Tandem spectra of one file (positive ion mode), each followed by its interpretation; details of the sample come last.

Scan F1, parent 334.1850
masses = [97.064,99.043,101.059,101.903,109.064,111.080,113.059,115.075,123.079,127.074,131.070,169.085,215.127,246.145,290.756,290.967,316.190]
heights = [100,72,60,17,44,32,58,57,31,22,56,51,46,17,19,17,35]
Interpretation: Ion formula probably C15H28NO7+. The call may need more than this one scan. Elutes at 11.7 min.
Peak assignments: m/z 215.127 C11H19O4+; m/z 169.085 C9H13O3+; m/z 131.070 C6H11O3+; m/z 123.079 C8H11O+; m/z 115.075 C6H11O2+; m/z 113.059 C6H9O2+; m/z 111.080 C7H11O+; m/z 109.064 C7H9O+; m/z 101.059 C5H9O2+; m/z 99.043 C5H7O2+; m/z 97.064 C6H9O+

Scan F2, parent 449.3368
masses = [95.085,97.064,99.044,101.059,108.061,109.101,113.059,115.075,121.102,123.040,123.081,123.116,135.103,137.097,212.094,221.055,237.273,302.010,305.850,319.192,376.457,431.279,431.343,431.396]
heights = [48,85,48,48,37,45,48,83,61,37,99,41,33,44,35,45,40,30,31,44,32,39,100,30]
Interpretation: Ion formula probably C26H45N2O4+. This scan alone may not settle the call. Elutes at 11.8 min.
Peak assignments: m/z 212.094 C13H12N2O+•; m/z 137.097 C9H13O+; m/z 135.103 C9H13N+•; m/z 123.116 C9H15+; m/z 123.081 C8H11O+; m/z 123.040 C2H7N2O4+; m/z 121.102 C9H13+; m/z 115.075 C6H11O2+; m/z 113.059 C6H9O2+; m/z 109.101 C8H13+; m/z 101.059 C5H9O2+; m/z 99.044 C5H7O2+; m/z 97.064 C6H9O+; m/z 95.085 C7H11+

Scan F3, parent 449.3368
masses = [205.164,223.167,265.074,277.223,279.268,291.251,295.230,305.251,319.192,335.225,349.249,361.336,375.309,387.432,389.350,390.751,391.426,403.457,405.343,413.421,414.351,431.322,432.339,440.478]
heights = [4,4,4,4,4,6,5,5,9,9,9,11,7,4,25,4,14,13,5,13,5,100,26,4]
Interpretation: Ion formula probably C26H45N2O4+. This scan alone may not settle the call. Elutes at 11.8 min.

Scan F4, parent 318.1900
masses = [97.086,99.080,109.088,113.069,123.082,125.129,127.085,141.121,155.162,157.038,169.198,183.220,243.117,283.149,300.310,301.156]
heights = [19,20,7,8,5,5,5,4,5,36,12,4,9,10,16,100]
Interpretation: Ion formula C15H28NO6+; adduct and structure open. This scan alone may not settle the call. Some main peaks are unassigned, so the spectrum may be mixed. Elutes at 11.8 min.

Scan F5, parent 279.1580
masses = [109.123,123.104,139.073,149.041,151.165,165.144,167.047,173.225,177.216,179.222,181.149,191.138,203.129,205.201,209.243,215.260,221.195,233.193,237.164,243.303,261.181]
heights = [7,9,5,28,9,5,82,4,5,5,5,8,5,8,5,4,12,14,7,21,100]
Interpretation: Ion formula C16H23O4+; adduct and structure open. This scan alone may not settle the call. Some main peaks are unassigned, so the spectrum may be mixed. Elutes at 11.9 min.

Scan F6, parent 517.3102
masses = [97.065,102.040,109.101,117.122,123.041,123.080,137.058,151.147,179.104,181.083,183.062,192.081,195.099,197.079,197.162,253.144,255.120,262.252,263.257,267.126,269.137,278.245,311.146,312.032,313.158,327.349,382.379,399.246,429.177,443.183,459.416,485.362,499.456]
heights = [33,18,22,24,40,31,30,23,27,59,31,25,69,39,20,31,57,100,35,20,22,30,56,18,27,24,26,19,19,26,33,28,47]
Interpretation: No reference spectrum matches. No formula scored well. Fragments with one fitting formula: 123.080 C8H11O+, 109.101 C8H13+, 97.065 C6H9O+. Elutes at 11.9 min.

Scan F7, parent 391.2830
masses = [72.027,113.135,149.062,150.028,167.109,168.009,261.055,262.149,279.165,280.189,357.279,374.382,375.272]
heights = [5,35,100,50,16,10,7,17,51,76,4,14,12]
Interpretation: Ion formula probably C24H39O4+. Some main peaks are unassigned, so the spectrum may be mixed. Elutes at 11.9 min.

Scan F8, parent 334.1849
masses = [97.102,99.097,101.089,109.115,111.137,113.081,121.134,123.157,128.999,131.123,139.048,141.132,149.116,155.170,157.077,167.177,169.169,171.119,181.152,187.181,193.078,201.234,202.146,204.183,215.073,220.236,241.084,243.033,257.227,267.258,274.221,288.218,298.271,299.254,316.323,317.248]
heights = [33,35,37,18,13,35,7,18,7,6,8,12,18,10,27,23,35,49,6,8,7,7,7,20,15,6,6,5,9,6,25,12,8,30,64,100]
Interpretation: Ion formula C15H28NO7+; adduct and structure open. This scan alone may not settle the call. Some main peaks are unassigned, so the spectrum may be mixed. Elutes at 12.0 min.

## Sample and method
Mass spectrometer: LTQ Velos ETD
Study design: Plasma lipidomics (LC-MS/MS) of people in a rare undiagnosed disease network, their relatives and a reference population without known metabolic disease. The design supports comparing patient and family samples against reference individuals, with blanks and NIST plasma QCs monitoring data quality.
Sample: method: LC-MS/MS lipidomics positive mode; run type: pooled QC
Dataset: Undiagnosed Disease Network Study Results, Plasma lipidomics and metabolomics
